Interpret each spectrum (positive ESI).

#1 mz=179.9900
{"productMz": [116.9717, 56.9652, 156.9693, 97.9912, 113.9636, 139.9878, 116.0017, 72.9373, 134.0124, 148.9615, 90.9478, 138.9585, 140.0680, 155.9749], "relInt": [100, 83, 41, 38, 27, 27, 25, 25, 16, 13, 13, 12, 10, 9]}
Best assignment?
Reads as inorganic or metal-containing ion. Estimated probability 0.80. RT = 6.4 min

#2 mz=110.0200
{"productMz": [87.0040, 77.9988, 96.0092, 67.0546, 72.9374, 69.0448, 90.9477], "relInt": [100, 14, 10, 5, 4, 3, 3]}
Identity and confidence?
Probably not a sample metabolite as such: magnesium adduct ion, MgC2H4N3O+. This scan alone may not settle the call. Estimated probability 0.90. RT = 6.4 min

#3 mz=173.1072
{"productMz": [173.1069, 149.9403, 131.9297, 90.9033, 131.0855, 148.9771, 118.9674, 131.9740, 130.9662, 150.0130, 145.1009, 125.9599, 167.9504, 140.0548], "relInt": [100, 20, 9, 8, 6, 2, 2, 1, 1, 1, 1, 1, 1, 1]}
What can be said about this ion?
Reads as inorganic or metal-containing ion. This scan alone may not settle the call. Estimated probability 0.78. RT = 6.4 min

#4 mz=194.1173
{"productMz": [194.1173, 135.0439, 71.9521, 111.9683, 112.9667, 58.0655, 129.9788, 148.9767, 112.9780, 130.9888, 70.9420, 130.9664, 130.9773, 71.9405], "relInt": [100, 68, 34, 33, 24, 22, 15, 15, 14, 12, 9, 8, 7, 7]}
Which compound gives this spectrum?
Ion C11H16NO2+, likely [M]+ of C11H16NO2; structure open. RT = 6.4 min

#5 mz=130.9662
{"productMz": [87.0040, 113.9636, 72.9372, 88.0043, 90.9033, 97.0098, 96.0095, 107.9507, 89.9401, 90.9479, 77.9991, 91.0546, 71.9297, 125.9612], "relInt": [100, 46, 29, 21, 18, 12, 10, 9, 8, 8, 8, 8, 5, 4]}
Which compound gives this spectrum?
Reads as inorganic or metal-containing ion. Estimated probability 0.80. RT = 6.4 min

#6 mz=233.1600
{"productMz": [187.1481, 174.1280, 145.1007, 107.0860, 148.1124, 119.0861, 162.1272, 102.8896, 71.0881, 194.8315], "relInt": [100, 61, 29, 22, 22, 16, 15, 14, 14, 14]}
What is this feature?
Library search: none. No formula scored well. RT = 6.4 min

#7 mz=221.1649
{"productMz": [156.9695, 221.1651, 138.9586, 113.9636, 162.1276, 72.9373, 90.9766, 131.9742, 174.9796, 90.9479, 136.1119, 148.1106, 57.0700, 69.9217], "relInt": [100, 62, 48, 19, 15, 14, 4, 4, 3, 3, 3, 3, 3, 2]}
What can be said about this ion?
Reads as inorganic or metal-containing ion. Estimated probability 0.80. RT = 6.5 min

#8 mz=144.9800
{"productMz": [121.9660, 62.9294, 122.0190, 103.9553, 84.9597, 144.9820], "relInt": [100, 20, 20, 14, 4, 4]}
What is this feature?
Reads as inorganic or metal-containing ion. Estimated probability 0.80. RT = 6.6 min

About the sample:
Species: Rattus
MS platform: Q Exactive
Study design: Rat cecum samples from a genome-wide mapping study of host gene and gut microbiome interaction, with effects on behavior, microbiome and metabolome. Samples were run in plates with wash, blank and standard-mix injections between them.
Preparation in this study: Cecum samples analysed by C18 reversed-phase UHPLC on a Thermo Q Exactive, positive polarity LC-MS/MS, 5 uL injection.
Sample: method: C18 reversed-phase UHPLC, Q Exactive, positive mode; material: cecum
Project: SEED - Rat Cecum
Repository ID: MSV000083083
